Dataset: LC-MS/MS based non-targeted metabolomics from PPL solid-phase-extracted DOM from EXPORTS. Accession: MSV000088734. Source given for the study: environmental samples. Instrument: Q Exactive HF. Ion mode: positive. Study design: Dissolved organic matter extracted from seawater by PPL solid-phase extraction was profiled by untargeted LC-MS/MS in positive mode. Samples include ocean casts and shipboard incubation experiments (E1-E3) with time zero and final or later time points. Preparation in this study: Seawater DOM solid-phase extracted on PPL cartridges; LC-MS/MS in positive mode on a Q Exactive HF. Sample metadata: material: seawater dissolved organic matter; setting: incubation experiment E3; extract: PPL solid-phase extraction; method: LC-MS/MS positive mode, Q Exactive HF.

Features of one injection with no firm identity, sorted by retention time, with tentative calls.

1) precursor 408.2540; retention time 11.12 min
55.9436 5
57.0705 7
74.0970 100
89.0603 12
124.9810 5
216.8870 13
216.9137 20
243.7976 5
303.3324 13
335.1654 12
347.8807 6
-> By mass alone: 89.0603 C4H9O2+, 74.0970 C4H12N+, 57.0705 C4H9+. Candidate ion formulas, none certain: C26H34NO3+ 0.49. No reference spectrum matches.

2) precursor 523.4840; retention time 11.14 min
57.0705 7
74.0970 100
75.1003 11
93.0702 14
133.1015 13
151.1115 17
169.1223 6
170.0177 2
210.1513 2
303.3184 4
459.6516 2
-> Candidate ion formulas, none certain: C32H63N2O3+ 0.76. If right, neutral C32H62N2O3, [M+H]+. If C32H63N2O3+: peaks explained: 169.1223 C10H17O2+, 151.1115 C10H15O+, 133.1015 C10H13+, 93.0702 C7H9+, 74.0970 C4H12N+, 57.0705 C4H9+. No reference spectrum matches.

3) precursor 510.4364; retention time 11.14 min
57.0706 9 C4H9+
71.0861 5 C5H11+
74.0970 100
85.1016 5 C6H13+
89.0602 27
133.0860 9
147.1856 6
183.1622 35
-> Tentative composition C27H60NO7+. (p = 0.76)

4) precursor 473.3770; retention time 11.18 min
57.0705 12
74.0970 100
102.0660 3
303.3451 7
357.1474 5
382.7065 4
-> By mass alone: 74.0970 C4H12N+, 57.0705 C4H9+. Candidate ion formulas, none certain: C26H53N2O3S+ 0.23. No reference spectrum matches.

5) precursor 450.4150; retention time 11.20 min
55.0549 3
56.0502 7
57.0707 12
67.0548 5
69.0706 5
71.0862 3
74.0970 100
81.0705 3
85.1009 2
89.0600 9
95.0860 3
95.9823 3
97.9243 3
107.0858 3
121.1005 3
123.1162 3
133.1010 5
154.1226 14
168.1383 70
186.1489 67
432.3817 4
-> By mass alone: 168.1383 C10H18NO+, 154.1226 C9H16NO+, 89.0600 C4H9O2+, 74.0970 C4H12N+. No formula scored well. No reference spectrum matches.

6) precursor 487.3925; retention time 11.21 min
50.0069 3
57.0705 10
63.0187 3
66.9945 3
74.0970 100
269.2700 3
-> By mass alone: 74.0970 C4H12N+, 57.0705 C4H9+. Candidate ion formulas, none certain: C27H55N2O3S+ 0.36. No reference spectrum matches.

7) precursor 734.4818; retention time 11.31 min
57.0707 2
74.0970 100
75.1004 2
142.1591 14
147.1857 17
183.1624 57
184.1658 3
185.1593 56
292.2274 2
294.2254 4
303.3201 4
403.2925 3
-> By mass alone: 142.1591 C9H20N+, 74.0970 C4H12N+. No formula scored well. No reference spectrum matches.

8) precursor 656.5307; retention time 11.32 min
57.0706 24 C4H9+
69.0705 5 C5H9+
71.0862 27 C5H11+
73.0654 8 C4H9O+
74.0971 13
83.0861 4 C6H11+
85.1017 20 C6H13+
87.0447 6 C4H7O2+
89.0602 100
97.1016 6 C7H13+
99.1171 3
111.1170 2
117.0911 4 C6H13O2+
130.0858 3
133.0862 35
177.1121 8
-> [M+NH4]+ of C34H70O10; probably CCCCCCCCCCCCCCCCOCCOCCOCCOCCOCCOCCOCCOCCOCCO or a near isomer. Likely class: Organooxygen compounds. (p = 0.71).
Ranked candidates for C34H70O10 [M+NH4]+: CCCCCCCCCCCCCCCCOCCOCCOCCOCCOCCOCCOCCOCCOCCO 71%; none of these 29%

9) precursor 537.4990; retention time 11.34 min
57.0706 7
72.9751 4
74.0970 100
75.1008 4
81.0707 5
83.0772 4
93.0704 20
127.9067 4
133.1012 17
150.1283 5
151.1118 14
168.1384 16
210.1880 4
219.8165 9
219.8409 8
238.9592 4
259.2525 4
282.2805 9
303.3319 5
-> Candidate ion formulas, none certain: C33H65N2O3+ 0.64. If right, neutral C33H64N2O3, [M+H]+. If C33H65N2O3+: peaks explained: 282.2805 C18H36NO+, 168.1384 C10H18NO+, 151.1118 C10H15O+, 150.1283 C10H16N+, 133.1012 C10H13+, 93.0704 C7H9+, 81.0707 C6H9+, 74.0970 C4H12N+, 57.0706 C4H9+. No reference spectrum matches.

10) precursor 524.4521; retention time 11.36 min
57.0706 31 C4H9+
69.0706 4
71.0862 24 C5H11+
73.0655 5 C4H9O+
74.0971 16
83.0861 3
85.1017 20 C6H13+
87.0447 2
89.0602 100
97.1017 4
111.1172 3
117.0912 3
130.0864 2
133.0859 35
177.1124 8
218.8113 3
283.1753 4
357.1468 2
-> [M+NH4]+ of C28H58O7; a weak lead is CCCCCCCCCCCCCCCCOCCOCCOCCOCCOCCOCCO or something close to it. Likely class: Organooxygen compounds. (p = 0.67).
Ranked candidates for C28H58O7 [M+NH4]+: CCCCCCCCCCCCCCCCOCCOCCOCCOCCOCCOCCO 67%; none of these 33%

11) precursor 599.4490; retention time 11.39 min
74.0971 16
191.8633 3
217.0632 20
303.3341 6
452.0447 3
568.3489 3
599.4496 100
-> Tentative composition C32H64NaO8+. This ion alone may not settle the call.

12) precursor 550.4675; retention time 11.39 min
55.0549 8 C4H7+
57.0706 11 C4H9+
67.0549 5 C5H7+
69.0705 23 C5H9+
71.0861 8 C5H11+
73.0654 3
74.0970 16
81.0704 9 C6H9+
83.0861 21 C6H11+
85.1016 5 C6H13+
87.0444 3
89.0602 100
95.0859 9 C7H11+
97.1016 21 C7H13+
107.0709 3
109.1017 6 C8H13+
111.1170 10 C8H15+
117.0915 2
123.1171 2
125.1328 3
130.0865 3
133.0860 40
177.1123 9
283.1757 3
-> [M+NH4]+ of C30H60O7; a weak lead is CCCCCCCCC=CCCCCCCCCOCCOCCOCCOCCOCCOCCO or something close to it. (p = 0.63).
Ranked candidates for C30H60O7 [M+NH4]+: CCCCCCCCC=CCCCCCCCCOCCOCCOCCOCCOCCOCCO 63%; none of these 37%

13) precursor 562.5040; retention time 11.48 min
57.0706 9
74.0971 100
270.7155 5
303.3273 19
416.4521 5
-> By mass alone: 74.0971 C4H12N+. Candidate ion formulas, none certain: C32H68NO6+ 0.33. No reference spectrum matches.

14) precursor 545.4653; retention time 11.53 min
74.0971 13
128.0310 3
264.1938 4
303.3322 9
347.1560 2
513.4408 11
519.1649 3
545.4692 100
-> Neutral losses: CH4O to 513.4408. By mass alone: 74.0971 C4H12N+. No formula scored well. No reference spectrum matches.

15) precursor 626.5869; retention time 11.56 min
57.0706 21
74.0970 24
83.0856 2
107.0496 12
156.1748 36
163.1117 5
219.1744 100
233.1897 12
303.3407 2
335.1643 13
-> Candidate ion formulas, none certain: C42H76NO2+ 0.91. If C42H76NO2+: peaks explained: 233.1897 C16H25O+, 219.1744 C15H23O+, 163.1117 C11H15O+, 156.1748 C10H22N+, 107.0496 C7H7O+, 57.0706 C4H9+. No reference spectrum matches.

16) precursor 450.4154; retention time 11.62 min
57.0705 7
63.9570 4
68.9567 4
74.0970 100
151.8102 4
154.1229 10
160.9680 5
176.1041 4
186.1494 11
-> By mass alone: 154.1229 C9H16NO+, 74.0970 C4H12N+, 57.0705 C4H9+. No formula scored well. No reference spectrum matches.
